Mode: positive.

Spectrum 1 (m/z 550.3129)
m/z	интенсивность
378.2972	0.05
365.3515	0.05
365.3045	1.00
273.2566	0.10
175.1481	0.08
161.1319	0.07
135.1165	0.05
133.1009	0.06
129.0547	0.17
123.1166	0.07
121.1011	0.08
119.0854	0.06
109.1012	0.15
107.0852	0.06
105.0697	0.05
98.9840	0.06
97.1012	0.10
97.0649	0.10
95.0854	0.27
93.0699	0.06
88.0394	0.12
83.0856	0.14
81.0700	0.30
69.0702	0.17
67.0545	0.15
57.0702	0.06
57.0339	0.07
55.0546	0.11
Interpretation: Tentatively the lipid LPS 20:2 (C26H48NO9P, [M+H]+). (p = 0.86). It comes off at 6.4 min.

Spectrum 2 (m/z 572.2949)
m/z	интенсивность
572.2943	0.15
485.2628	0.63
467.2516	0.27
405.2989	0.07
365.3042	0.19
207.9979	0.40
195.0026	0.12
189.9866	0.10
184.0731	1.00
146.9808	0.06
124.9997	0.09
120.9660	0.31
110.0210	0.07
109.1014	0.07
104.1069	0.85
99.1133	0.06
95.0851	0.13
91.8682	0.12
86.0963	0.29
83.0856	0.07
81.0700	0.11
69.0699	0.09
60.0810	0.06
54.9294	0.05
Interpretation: Best ion formula, uncertain: C26H48NNaO9P+. This ion alone may not settle the call. (p = 0.65). It comes off at 6.6 min.

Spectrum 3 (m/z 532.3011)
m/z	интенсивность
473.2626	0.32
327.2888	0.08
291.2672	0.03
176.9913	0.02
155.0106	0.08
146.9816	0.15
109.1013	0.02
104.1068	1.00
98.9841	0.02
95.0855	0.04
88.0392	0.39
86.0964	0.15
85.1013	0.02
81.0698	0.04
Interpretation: By mass alone: 104.1068 C5H14NO+, 88.0392 C3H6NO2+, 86.0964 C5H12N+. Possible markers: 104.1068 (choline). Tentative formulas, best first: C24H48NNaO8P+ (95% of fragment height). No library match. It comes off at 6.6 min.

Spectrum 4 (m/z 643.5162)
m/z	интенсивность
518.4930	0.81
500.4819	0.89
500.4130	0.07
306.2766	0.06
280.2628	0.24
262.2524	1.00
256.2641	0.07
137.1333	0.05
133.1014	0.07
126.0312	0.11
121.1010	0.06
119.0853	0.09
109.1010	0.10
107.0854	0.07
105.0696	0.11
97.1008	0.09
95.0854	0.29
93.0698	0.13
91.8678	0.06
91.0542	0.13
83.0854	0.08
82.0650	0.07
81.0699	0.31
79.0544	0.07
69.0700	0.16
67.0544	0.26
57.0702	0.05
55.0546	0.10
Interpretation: Best ion formula, uncertain: C36H72N2O5P+. (p = 0.73). It comes off at 6.8 min.
Candidates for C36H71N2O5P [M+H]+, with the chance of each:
  0.44 CCCCCCCCCC=CCCC=CC(O)C(COP(=O)(O)CCN)NC(=O)CCCCCCCCCCCCCCC
  0.56 other

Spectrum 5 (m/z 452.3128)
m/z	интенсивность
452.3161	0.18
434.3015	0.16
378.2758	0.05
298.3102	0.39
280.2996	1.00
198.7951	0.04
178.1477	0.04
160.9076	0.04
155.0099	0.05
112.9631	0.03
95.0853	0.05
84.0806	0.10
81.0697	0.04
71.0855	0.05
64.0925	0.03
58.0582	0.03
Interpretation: Neutral losses: H2O to 434.3015. Tentatively the lipid LPE O-17:1 (C22H46NO6P, [M+H]+). (p = 0.63). It comes off at 6.8 min.

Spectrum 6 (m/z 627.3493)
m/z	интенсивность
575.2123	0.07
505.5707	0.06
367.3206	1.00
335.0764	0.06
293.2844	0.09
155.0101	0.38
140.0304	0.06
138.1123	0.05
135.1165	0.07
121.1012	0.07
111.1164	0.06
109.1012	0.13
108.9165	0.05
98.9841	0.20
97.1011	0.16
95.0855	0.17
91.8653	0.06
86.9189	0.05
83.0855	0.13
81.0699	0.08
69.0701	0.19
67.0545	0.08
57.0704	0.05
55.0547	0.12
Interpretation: Likely the lipid LPI 20:1 (C29H55O12P, [M+H]+). (p = 0.75). It comes off at 6.8 min.

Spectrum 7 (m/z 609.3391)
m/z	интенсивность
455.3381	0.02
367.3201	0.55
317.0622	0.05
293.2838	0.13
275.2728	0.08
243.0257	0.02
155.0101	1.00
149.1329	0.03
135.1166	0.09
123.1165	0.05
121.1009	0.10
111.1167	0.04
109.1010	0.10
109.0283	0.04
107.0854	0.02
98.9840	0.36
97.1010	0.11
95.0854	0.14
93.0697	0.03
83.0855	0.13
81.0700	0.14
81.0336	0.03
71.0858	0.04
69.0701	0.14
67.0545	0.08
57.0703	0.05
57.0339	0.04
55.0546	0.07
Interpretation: Likely the lipid LPI 20:1 (C29H55O12P, [M+H-H2O]+). (p = 0.70). It comes off at 6.8 min.

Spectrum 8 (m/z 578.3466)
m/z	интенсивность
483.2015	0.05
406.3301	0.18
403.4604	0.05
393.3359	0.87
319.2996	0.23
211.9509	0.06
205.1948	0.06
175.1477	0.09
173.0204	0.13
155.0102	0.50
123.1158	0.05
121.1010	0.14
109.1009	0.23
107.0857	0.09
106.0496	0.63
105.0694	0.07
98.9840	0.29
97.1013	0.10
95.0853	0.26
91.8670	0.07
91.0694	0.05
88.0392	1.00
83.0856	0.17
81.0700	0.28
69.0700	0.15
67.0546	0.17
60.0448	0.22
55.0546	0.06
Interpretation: Tentatively the lipid LPS 22:2 (C28H52NO9P, [M+H]+). (p = 0.68). It comes off at 7.1 min.

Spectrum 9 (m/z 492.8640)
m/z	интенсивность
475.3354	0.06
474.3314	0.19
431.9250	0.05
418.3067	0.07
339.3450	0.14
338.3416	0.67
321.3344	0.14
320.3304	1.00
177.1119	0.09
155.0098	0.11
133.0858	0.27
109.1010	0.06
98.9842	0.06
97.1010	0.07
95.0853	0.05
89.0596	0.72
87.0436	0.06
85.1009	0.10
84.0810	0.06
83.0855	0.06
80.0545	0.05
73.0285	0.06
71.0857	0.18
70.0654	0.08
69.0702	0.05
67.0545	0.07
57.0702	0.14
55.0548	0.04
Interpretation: By mass alone: 133.0858 C6H13O3+, 89.0596 C4H9O2+, 85.1009 C6H13+, 71.0857 C5H11+, 57.0702 C4H9+. Possible markers: 133.0858 (polyethylene glycol unit), 89.0596 (polyethylene glycol unit). Formula: undetermined. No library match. It comes off at 7.2 min.

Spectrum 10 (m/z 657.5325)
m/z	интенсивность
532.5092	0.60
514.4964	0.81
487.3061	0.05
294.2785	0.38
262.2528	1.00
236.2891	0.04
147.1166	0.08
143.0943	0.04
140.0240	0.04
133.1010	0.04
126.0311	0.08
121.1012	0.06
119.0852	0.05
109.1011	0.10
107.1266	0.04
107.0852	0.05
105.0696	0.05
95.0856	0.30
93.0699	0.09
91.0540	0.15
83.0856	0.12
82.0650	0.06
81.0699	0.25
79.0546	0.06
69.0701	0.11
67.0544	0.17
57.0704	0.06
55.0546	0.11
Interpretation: Best ion formula, uncertain: C37H74N2O5P+. (p = 0.68). It comes off at 8.2 min.
Candidates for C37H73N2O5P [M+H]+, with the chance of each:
  0.16 CCCCCCCCCC=CCCC=CC(O)C(COP(=O)(O)CCN)NC(=O)CCCCCCCCCCCCCCCC (in silico)
  0.84 other

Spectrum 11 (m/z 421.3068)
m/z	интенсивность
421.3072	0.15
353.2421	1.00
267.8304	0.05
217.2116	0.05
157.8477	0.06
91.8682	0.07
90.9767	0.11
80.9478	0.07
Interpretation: Composition C27H42NaO2+; not identified further. This ion alone may not settle the call. It comes off at 8.6 min.

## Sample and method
Source given for the study: environmental samples
Acquired on: Q Exactive
Study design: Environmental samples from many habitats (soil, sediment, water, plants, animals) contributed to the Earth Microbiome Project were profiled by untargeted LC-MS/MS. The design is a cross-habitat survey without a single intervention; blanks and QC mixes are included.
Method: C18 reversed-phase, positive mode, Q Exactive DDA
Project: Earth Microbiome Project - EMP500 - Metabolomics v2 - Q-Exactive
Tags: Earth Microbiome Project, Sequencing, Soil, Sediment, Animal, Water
